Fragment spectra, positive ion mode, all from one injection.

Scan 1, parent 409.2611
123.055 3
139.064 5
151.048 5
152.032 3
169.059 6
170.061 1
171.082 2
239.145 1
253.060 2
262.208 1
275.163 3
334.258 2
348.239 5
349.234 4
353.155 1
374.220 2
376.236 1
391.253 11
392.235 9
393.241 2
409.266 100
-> Precursor loses NH3 to 392.235, H2O to 391.253. It comes off at 103 s.

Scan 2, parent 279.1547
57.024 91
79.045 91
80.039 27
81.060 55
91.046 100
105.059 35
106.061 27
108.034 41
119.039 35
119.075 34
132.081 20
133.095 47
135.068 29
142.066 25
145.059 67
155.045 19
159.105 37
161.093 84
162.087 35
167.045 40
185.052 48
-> Low-mass fragments fit 145.059 C5H9N2O3+, 132.081 C9H10N+. It comes off at 95 s.

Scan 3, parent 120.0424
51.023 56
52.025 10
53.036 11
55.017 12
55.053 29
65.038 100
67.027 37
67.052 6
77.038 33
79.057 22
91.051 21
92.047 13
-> Precursor loses CO to 92.047, HNCO to 77.038. Low-mass fragments fit 55.053 C4H7+, 55.017 C3H3O+. It comes off at 89 s.

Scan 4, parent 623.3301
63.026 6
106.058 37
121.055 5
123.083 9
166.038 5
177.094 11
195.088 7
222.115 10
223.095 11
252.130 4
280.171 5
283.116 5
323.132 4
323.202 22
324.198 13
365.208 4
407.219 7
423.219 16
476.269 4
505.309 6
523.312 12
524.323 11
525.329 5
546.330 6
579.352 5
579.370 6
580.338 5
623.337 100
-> Ion formula C27H48N6NaO9+; adduct and structure open. Class: Macrolactams. This scan alone may not settle the call. Estimated probability 0.95. It comes off at 81 s.

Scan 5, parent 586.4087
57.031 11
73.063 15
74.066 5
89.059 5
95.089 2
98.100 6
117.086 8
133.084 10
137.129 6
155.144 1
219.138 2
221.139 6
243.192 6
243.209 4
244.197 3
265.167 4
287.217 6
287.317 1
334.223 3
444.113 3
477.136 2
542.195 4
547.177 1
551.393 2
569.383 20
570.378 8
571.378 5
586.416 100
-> Precursor loses NH3 to 569.383. Low-mass fragments fit 155.144 C10H19O+, 89.059 C4H9O2+. Possible markers: 89.059 (polyethylene glycol unit). It comes off at 109 s.

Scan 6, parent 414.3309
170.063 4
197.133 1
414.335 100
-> Ion formula probably C27H44NO2+. This scan alone may not settle the call. It comes off at 88 s.

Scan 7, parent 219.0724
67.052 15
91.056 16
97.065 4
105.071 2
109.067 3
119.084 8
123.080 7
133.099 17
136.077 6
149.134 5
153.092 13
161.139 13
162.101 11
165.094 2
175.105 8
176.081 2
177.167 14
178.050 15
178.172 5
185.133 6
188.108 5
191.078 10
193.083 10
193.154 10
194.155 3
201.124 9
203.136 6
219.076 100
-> Precursor loses CO to 191.078. It comes off at 99 s.

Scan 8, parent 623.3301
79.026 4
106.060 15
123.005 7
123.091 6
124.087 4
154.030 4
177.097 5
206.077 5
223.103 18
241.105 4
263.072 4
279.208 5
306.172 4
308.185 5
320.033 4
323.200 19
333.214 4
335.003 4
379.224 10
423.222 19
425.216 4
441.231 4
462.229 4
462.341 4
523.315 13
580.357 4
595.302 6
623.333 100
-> Tentatively deferrioxamine E, O=C1CCC(O)=NCCCCCN(O)C(=O)CCC(O)=NCCCCCN(O)C(=O)CCC(O)=NCCCCCN1O (C27H48N6O9, [M+Na]+). Class: Macrolactams. Estimated probability 0.58. It comes off at 86 s.
Ranked candidates for C27H48N6O9 [M+Na]+: 0.58 deferrioxamine E, O=C1CCC(O)=NCCCCCN(O)C(=O)CCC(O)=NCCCCCN(O)C(=O)CCC(O)=NCCCCCN1O; 0.42 none of these

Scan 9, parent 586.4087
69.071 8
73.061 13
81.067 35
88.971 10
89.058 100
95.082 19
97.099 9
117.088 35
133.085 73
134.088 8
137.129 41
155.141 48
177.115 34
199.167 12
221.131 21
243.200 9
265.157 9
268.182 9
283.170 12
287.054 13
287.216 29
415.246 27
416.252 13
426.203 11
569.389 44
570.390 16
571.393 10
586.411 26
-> Low-mass fragments fit 97.099 C7H13+. It comes off at 109 s.

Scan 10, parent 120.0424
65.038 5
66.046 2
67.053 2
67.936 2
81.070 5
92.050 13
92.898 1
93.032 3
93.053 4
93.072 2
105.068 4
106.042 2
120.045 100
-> Precursor loses HCN to 93.032. It comes off at 98 s.

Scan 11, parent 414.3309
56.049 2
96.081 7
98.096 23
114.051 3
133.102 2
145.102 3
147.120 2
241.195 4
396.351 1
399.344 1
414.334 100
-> Ion formula probably C27H44NO2+. This scan alone may not settle the call. Estimated probability 0.71. It comes off at 88 s.
Ranked candidates for C27H43NO2 [M+H]+: 0.13 Veralkamine, CC1CCC(C(C)C2(C)C3=CCC4C(CC=C5CC(O)CCC54C)C3CC2O)NC1; 0.03 Petiline, CC1CCC(C(C)C2CCC3C4CC(=O)C5CC(O)CCC5(C)C4CCC23C)=NC1; 0.84 none of these

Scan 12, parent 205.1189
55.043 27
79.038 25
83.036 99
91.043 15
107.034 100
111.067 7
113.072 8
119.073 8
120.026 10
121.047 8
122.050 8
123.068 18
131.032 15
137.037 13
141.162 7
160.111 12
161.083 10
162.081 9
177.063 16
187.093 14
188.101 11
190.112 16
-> Tentative formulas, best first: C8H17N2O4+ (score 0.25, explains 42%). Low-mass fragments fit 79.038 C2H7O3+. It comes off at 93 s.

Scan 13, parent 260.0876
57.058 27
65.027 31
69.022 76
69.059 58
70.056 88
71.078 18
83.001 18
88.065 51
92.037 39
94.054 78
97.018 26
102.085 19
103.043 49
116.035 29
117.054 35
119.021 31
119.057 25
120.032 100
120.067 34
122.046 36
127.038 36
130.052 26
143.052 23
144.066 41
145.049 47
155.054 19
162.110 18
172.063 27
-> Precursor loses H3PO4 to 162.110. Low-mass fragments fit 117.054 C5H9O3+. It comes off at 84 s.

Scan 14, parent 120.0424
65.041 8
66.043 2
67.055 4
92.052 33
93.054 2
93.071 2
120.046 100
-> Low-mass fragments fit 67.055 C5H7+. It comes off at 100 s.

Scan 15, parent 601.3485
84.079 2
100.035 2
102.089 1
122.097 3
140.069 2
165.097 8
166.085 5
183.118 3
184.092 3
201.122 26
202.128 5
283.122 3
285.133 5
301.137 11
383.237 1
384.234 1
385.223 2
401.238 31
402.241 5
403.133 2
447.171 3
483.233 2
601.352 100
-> Likely deferrioxamine E, O=C1CCC(O)=NCCCCCN(O)C(=O)CCC(O)=NCCCCCN(O)C(=O)CCC(O)=NCCCCCN1O (C27H48N6O9, [M+H]+). Class: Macrolactams. Estimated probability 0.74. It comes off at 78 s.
Ranked candidates for C27H48N6O9 [M+H]+: 0.74 deferrioxamine E, O=C1CCC(O)=NCCCCCN(O)C(=O)CCC(O)=NCCCCCN(O)C(=O)CCC(O)=NCCCCCN1O; 0.26 none of these

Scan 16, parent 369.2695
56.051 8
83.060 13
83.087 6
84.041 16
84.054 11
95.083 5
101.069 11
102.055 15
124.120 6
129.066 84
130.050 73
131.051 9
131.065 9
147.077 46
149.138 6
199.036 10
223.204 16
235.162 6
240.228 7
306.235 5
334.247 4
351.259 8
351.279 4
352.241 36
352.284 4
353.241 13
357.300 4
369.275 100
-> Likely formula C20H36N2O4 ([M+H]+, ion C20H37N2O4+). Class: Carboxylic acids and derivatives. This scan alone may not settle the call. Estimated probability 0.89. It comes off at 103 s.

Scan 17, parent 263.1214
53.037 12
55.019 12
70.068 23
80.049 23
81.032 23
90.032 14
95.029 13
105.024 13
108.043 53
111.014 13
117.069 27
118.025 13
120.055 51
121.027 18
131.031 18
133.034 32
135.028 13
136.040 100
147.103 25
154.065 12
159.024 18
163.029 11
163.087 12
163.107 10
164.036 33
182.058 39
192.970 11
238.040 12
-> Low-mass fragments fit 55.019 C3H3O+. It comes off at 90 s.

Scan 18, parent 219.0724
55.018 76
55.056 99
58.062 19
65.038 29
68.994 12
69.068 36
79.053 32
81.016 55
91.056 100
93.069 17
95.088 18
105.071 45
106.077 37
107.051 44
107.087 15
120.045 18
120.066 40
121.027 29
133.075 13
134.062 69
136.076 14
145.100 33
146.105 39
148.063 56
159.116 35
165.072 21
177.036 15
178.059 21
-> Low-mass fragments fit 55.018 C3H3O+. It comes off at 99 s.

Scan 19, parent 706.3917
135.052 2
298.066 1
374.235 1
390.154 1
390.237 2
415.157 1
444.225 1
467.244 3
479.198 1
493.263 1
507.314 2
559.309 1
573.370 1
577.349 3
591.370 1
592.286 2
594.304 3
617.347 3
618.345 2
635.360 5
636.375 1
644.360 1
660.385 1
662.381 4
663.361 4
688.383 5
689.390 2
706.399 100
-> Precursor loses H2O to 688.383, CH2O2 to 660.385, C5H7NO3 to 577.349. It comes off at 107 s.

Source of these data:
Organism: Antarctic bacteria
MS platform: Agilent QTOF
Title: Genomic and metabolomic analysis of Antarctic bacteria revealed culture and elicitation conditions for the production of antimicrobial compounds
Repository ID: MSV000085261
